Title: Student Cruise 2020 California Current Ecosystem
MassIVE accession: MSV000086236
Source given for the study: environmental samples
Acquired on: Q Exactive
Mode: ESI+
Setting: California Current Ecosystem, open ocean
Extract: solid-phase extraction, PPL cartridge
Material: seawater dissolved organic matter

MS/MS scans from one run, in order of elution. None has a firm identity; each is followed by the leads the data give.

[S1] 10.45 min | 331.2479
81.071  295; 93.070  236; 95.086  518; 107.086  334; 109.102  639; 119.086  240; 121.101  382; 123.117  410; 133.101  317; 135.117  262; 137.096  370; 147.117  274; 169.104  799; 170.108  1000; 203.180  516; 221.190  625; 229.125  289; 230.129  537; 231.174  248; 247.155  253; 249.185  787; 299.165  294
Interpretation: Ion formula C18H35O5+; adduct and structure open. This ion alone may not settle the call.
Annotated peaks: 249.185 C16H25O2+ (loss of C2H10O3); 247.155 C12H23O5+ (loss of C6H12); 231.174 C16H23O+ (loss of C2H12O4); 221.190 C15H25O+ (loss of C3H10O4); 203.180 C15H23+ (loss of C3H12O5); 147.117 C11H15+ (loss of C7H20O5); 137.096 C9H13O+ (loss of C9H22O4); 135.117 C10H15+ (loss of C8H20O5); 133.101 C10H13+ (loss of C8H22O5); 123.117 C9H15+; 121.101 C9H13+; 119.086 C9H11+; 109.102 C8H13+; 107.086 C8H11+; 95.086 C7H11+; 93.070 C7H9+; 81.071 C6H9+

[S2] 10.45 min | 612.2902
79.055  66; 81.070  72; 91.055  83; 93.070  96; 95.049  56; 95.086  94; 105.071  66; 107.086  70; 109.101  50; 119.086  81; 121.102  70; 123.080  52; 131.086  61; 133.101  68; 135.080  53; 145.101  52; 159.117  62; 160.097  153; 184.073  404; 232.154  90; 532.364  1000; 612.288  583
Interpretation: Small ions: 160.097 C7H14NO3+, 131.086 C10H11+, 123.080 C8H11O+, 121.102 C9H13+, 119.086 C9H11+, 107.086 C8H11+, 105.071 C8H9+, 95.086 C7H11+, 95.049 C6H7O+, 93.070 C7H9+, 91.055 C7H7+, 81.070 C6H9+. No formula scored well. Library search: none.

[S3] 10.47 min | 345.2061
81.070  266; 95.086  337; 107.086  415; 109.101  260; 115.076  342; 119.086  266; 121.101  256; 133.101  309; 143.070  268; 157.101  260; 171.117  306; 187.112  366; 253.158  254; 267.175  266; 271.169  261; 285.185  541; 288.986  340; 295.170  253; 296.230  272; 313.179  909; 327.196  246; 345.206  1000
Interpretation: Ion formula C21H29O4+; adduct and structure open.
Annotated peaks: 345.206 C21H29O4+ precursor; 327.196 C21H27O3+ (loss of H2O); 295.170 C20H23O2+ (loss of CH6O2); 285.185 C19H25O2+ (loss of C2H4O2); 271.169 C18H23O2+ (loss of C3H6O2); 267.175 C19H23O+ (loss of C2H6O3); 187.112 C13H15O+ (loss of C8H14O3); 171.117 C13H15+ (loss of C8H14O4); 157.101 C12H13+ (loss of C9H16O4); 143.070 C7H11O3+; 133.101 C10H13+; 121.101 C9H13+; 119.086 C9H11+; 115.076 C6H11O2+; 109.101 C8H13+; 107.086 C8H11+; 95.086 C7H11+; 81.070 C6H9+

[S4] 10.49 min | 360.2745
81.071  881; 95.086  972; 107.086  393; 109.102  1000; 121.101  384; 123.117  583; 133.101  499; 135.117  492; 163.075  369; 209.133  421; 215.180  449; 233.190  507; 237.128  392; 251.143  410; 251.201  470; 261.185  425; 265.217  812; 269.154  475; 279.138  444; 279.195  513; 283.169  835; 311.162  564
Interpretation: Ion formula probably C19H38NO5+.
Annotated peaks: 279.195 C17H27O3+ (loss of C2H11NO2); 265.217 C17H29O2+ (loss of C2H9NO3); 261.185 C17H25O2+ (loss of C2H13NO3); 251.201 C16H27O2+ (loss of C3H11NO3); 233.190 C16H25O+ (loss of C3H13NO4); 215.180 C16H23+ (loss of C3H15NO5); 163.075 C10H11O2+ (loss of C9H27NO3); 135.117 C10H15+; 133.101 C10H13+; 123.117 C9H15+; 121.101 C9H13+; 109.102 C8H13+; 107.086 C8H11+; 95.086 C7H11+; 81.071 C6H9+

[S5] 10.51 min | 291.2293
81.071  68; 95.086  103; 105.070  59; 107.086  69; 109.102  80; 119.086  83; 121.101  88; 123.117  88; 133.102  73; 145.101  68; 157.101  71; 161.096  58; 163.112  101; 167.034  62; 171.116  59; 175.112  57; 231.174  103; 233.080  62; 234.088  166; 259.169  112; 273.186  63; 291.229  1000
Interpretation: Small ions: 123.117 C9H15+, 109.102 C8H13+, 95.086 C7H11+, 81.071 C6H9+. No formula scored well. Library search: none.

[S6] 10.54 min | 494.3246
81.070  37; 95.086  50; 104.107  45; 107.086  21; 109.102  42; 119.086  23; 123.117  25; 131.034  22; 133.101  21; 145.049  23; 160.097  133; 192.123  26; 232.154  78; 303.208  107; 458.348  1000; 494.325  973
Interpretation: Small ions: 160.097 C7H14NO3+, 95.086 C7H11+. No formula scored well. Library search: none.

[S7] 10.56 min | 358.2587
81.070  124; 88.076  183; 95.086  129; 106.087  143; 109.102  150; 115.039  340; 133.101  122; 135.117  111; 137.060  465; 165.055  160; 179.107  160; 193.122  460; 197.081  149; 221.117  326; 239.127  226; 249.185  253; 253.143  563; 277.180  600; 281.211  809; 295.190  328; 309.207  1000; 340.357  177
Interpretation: Likely formula C19H32O5 ([M+NH4]+, ion C19H36NO5+).
Annotated peaks: 309.207 C18H29O4+ (loss of CH7NO); 295.190 C17H27O4+ (loss of C2H9NO); 281.211 C17H29O3+ (loss of C2H7NO2); 277.180 C17H25O3+ (loss of C2H11NO2); 249.185 C16H25O2+ (loss of C3H11NO3); 193.122 C12H17O2+ (loss of C7H19NO3); 179.107 C11H15O2+ (loss of C8H21NO3); 165.055 C9H9O3+ (loss of C10H27NO2); 137.060 C8H9O2+; 135.117 C10H15+; 133.101 C10H13+; 115.039 C5H7O3+; 109.102 C8H13+; 95.086 C7H11+; 81.070 C6H9+

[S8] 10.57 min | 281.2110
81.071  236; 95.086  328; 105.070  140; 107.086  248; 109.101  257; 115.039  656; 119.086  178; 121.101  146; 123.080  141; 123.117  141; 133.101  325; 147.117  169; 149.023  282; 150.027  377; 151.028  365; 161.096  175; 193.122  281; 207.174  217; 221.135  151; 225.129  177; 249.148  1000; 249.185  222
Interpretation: Ion formula C17H29O3+; adduct and structure open. A better scan would help confirm this.
Annotated peaks: 249.185 C16H25O2+ (loss of CH4O); 207.174 C14H23O+ (loss of C3H6O2); 193.122 C12H17O2+ (loss of C5H12O); 147.117 C11H15+ (loss of C6H14O3); 133.101 C10H13+ (loss of C7H16O3); 123.117 C9H15+ (loss of C8H14O3); 123.080 C8H11O+ (loss of C9H18O2); 121.101 C9H13+ (loss of C8H16O3); 119.086 C9H11+ (loss of C8H18O3); 115.039 C5H7O3+ (loss of C12H22); 109.101 C8H13+ (loss of C9H16O3); 107.086 C8H11+ (loss of C9H18O3); 105.070 C8H9+ (loss of C9H20O3); 95.086 C7H11+ (loss of C10H18O3); 81.071 C6H9+

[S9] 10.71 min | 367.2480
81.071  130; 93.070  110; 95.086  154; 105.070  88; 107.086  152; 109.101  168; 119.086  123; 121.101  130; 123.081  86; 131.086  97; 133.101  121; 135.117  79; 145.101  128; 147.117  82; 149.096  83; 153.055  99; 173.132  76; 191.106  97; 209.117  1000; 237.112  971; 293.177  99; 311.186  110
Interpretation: Likely formula C21H34O5 ([M+H]+, ion C21H35O5+).
Annotated peaks: 311.186 C17H27O5+ (loss of C4H8); 237.112 C13H17O4+ (loss of C8H18O); 209.117 C12H17O3+ (loss of C9H18O2); 173.132 C13H17+ (loss of C8H18O5); 153.055 C8H9O3+; 149.096 C10H13O+; 147.117 C11H15+; 145.101 C11H13+; 135.117 C10H15+; 133.101 C10H13+; 131.086 C10H11+; 123.081 C8H11O+; 121.101 C9H13+; 119.086 C9H11+; 109.101 C8H13+; 107.086 C8H11+; 105.070 C8H9+; 95.086 C7H11+; 93.070 C7H9+; 81.071 C6H9+

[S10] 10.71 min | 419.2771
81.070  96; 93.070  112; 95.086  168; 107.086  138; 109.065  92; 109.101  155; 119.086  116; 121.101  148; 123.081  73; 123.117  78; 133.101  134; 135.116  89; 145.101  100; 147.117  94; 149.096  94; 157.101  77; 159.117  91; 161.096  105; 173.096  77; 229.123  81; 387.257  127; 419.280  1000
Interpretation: Likely formula C23H40O5 ([M+Na]+, ion C23H40NaO5+). This ion alone may not settle the call.
Annotated peaks: 419.280 C23H40NaO5+ precursor; 229.123 C15H17O2+ (loss of C8H23NaO3); 173.096 C12H13O+; 161.096 C11H13O+; 159.117 C12H15+; 157.101 C12H13+; 149.096 C10H13O+; 147.117 C11H15+; 145.101 C11H13+; 135.116 C10H15+; 133.101 C10H13+; 123.117 C9H15+; 123.081 C8H11O+; 121.101 C9H13+; 119.086 C9H11+; 109.101 C8H13+; 109.065 C7H9O+; 107.086 C8H11+; 95.086 C7H11+; 93.070 C7H9+; 81.070 C6H9+

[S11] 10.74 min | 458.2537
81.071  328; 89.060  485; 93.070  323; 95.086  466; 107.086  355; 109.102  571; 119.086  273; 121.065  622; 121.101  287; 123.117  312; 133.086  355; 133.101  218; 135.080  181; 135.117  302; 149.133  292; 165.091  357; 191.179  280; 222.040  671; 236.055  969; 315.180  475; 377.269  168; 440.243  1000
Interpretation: Ion formula C26H36NO6+; adduct and structure open.
Annotated peaks: 315.180 C16H27O6+ (loss of C10H9N); 236.055 C11H10NO5+; 222.040 C10H8NO5+; 191.179 C14H23+; 165.091 C10H13O2+; 149.133 C11H17+; 135.117 C10H15+; 135.080 C9H11O+; 133.101 C10H13+; 123.117 C9H15+; 121.101 C9H13+; 121.065 C8H9O+; 119.086 C9H11+; 109.102 C8H13+; 107.086 C8H11+; 95.086 C7H11+; 93.070 C7H9+; 81.071 C6H9+

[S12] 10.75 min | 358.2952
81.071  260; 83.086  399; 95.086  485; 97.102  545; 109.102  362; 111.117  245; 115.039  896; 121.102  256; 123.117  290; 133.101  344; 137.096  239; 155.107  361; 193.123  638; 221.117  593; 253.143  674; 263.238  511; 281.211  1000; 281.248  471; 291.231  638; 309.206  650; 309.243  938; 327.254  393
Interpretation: Likely formula C20H36O4 ([M+NH4]+, ion C20H40NO4+). A better scan would help confirm this.
Annotated peaks: 327.254 C19H35O4+ (loss of CH5N); 309.243 C19H33O3+ (loss of CH7NO); 281.248 C18H33O2+ (loss of C2H7NO2); 281.211 C17H29O3+ (loss of C3H11NO); 263.238 C18H31O+ (loss of C2H9NO3); 193.123 C12H17O2+ (loss of C8H23NO2); 155.107 C9H15O2+; 137.096 C9H13O+; 133.101 C10H13+; 123.117 C9H15+; 121.102 C9H13+; 115.039 C5H7O3+; 111.117 C8H15+; 109.102 C8H13+; 97.102 C7H13+; 95.086 C7H11+; 83.086 C6H11+; 81.071 C6H9+

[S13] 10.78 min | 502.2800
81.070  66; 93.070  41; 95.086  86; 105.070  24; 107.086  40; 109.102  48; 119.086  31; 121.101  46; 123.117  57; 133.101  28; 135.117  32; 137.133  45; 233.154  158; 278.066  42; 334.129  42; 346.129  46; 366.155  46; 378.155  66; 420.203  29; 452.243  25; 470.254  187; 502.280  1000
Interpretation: Likely formula C28H39NO7 ([M+H]+, ion C28H40NO7+).
Annotated peaks: 502.280 C28H40NO7+ precursor; 470.254 C27H36NO6+ (loss of CH4O); 420.203 C22H30NO7+ (loss of C6H10); 378.155 C19H24NO7+ (loss of C9H16); 366.155 C18H24NO7+ (loss of C10H16); 346.129 C18H20NO6+ (loss of C10H20O); 334.129 C17H20NO6+ (loss of C11H20O); 278.066 C13H12NO6+; 233.154 C15H21O2+; 137.133 C10H17+; 135.117 C10H15+; 133.101 C10H13+; 123.117 C9H15+; 121.101 C9H13+; 119.086 C9H11+; 109.102 C8H13+; 107.086 C8H11+; 105.070 C8H9+; 95.086 C7H11+; 93.070 C7H9+; 81.070 C6H9+

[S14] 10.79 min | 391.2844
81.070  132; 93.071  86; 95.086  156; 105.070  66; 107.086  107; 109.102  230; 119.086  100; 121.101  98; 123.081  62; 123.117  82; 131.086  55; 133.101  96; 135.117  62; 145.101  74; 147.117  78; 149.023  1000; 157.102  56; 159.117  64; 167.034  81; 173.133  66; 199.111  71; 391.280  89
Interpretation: Likely formula C24H38O4 ([M+H]+, ion C24H39O4+).
Candidates for C24H38O4 [M+H]+, with the chance of each: Dioctyl Phthalate, CCCCCCCCOC(=O)c1ccccc1C(=O)OCCCCCCCC (12%); Apocholic acid, CC(CCC(=O)O)C1CCC2=C3CCC4CC(O)CCC4(C)C3CC(O)C21C (4%); CCCOC(=O)OC1CCC2C3CCC4CC(OC)C=CC4(C)C3CCC12C (4%); none of these (80%)
Annotated peaks: 173.133 C13H17+; 167.034 C8H7O4+; 159.117 C12H15+; 157.102 C12H13+; 149.023 C8H5O3+; 147.117 C11H15+; 145.101 C11H13+; 135.117 C10H15+; 133.101 C10H13+; 131.086 C10H11+; 123.117 C9H15+; 123.081 C8H11O+; 121.101 C9H13+; 119.086 C9H11+; 109.102 C8H13+; 107.086 C8H11+; 105.070 C8H9+; 95.086 C7H11+; 93.071 C7H9+; 81.070 C6H9+

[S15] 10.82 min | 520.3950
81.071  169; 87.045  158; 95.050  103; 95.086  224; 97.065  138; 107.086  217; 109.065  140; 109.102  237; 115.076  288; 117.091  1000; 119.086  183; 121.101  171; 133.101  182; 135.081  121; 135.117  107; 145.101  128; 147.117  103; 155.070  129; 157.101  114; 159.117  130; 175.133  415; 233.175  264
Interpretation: Small ions: 159.117 C12H15+, 157.101 C12H13+, 155.070 C8H11O3+, 147.117 C11H15+, 145.101 C11H13+, 135.117 C10H15+, 135.081 C9H11O+, 133.101 C10H13+, 121.101 C9H13+, 119.086 C9H11+, 117.091 C6H13O2+, 115.076 C6H11O2+, 109.102 C8H13+, 109.065 C7H9O+, 107.086 C8H11+, 97.065 C6H9O+, 95.086 C7H11+, 95.050 C6H7O+, 87.045 C4H7O2+, 81.071 C6H9+. Candidate ion formulas, none certain: C26H54N3O7+ (score 0.33, explains 100%). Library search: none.

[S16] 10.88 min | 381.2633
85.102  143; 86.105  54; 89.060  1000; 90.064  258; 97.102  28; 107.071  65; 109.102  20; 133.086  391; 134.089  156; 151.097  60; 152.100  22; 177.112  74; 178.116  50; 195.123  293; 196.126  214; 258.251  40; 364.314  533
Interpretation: Ion formula probably C22H37O5+. This ion alone may not settle the call.
Annotated peaks: 196.126 C15H16+•; 195.123 C8H19O5+ (loss of C14H18); 151.097 C6H15O4+; 107.071 C4H11O3+; 85.102 C6H13+

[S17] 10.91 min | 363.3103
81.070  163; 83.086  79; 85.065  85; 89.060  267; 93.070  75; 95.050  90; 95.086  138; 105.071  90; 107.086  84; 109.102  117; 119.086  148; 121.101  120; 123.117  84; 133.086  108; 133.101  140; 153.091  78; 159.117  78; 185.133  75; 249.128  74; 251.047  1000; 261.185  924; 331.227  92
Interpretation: Ion formula probably C20H43O5+.

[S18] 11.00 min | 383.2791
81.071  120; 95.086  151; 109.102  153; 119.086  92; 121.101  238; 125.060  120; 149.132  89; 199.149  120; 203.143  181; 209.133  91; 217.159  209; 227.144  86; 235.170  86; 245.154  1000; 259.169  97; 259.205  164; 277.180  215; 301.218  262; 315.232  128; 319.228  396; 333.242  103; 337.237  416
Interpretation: Likely formula C22H38O5 ([M+H]+, ion C22H39O5+).

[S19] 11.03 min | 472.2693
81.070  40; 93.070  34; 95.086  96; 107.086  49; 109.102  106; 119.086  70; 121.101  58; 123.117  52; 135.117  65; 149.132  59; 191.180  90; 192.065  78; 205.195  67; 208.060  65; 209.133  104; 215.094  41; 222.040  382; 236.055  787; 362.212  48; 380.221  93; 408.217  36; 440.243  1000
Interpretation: Likely formula C27H37NO6 ([M+H]+, ion C27H38NO6+).
Annotated peaks: 440.243 C26H34NO5+ (loss of CH4O); 362.212 C24H28NO2+ (loss of C3H10O4); 236.055 C11H10NO5+; 222.040 C10H8NO5+; 209.133 C16H17+; 208.060 C10H10NO4+; 205.195 C15H25+; 192.065 C10H10NO3+; 191.180 C14H23+; 149.132 C11H17+; 135.117 C10H15+; 123.117 C9H15+; 121.101 C9H13+; 119.086 C9H11+; 109.102 C8H13+; 107.086 C8H11+; 95.086 C7H11+

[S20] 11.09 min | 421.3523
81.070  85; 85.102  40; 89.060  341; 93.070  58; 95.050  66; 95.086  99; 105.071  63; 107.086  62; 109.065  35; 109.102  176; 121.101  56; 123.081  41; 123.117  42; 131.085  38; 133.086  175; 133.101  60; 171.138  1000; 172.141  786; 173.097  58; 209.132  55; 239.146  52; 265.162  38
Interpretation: Likely formula C23H48O6 ([M+H]+, ion C23H49O6+). A better scan would help confirm this.
Candidates for C23H48O6 [M+H]+, with the chance of each: 2-[2-[2-[2-(2-tridecoxyethoxy)ethoxy]ethoxy]ethoxy]ethanol, CCCCCCCCCCCCCOCCOCCOCCOCCOCCO (17%); none of these (83%)
Annotated peaks: 171.138 C10H19O2+; 133.101 C10H13+; 123.117 C9H15+; 123.081 C8H11O+; 121.101 C9H13+; 109.102 C8H13+; 107.086 C8H11+; 105.071 C8H9+; 95.086 C7H11+; 95.050 C6H7O+; 93.070 C7H9+; 81.070 C6H9+

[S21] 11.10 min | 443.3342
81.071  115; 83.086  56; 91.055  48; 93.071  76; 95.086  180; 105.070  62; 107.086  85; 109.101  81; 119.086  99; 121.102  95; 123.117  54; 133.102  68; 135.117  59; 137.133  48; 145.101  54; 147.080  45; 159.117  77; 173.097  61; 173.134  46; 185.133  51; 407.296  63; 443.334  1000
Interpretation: Likely formula C23H48O6 ([M+Na]+, ion C23H48NaO6+). This ion alone may not settle the call.
Annotated peaks: 443.334 C23H48NaO6+ precursor; 185.133 C14H17+; 173.134 C13H17+; 159.117 C12H15+; 145.101 C11H13+; 137.133 C10H17+; 135.117 C10H15+; 133.102 C10H13+; 123.117 C9H15+; 121.102 C9H13+; 119.086 C9H11+; 109.101 C8H13+; 107.086 C8H11+; 105.070 C8H9+; 95.086 C7H11+; 93.071 C7H9+; 91.055 C7H7+; 83.086 C6H11+; 81.071 C6H9+

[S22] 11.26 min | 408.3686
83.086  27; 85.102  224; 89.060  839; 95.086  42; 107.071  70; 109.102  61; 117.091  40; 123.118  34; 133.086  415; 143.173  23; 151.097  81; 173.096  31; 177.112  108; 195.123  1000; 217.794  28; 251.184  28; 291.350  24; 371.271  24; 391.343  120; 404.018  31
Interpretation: Tentatively 2-[2-[2-(2-tetradecoxyethoxy)ethoxy]ethoxy]ethanol, CCCCCCCCCCCCCCOCCOCCOCCOCCO or a related isomer (C22H46O5, [M+NH4]+). Class: Organooxygen compounds.
Candidates for C22H46O5 [M+NH4]+, with the chance of each: 2-[2-[2-(2-tetradecoxyethoxy)ethoxy]ethoxy]ethanol, CCCCCCCCCCCCCCOCCOCCOCCOCCO (67%); none of these (33%)
Annotated peaks: 391.343 C22H47O5+ (loss of NH3); 195.123 C8H19O5+; 151.097 C6H15O4+; 109.102 C8H13+; 107.071 C4H11O3+; 95.086 C7H11+; 85.102 C6H13+
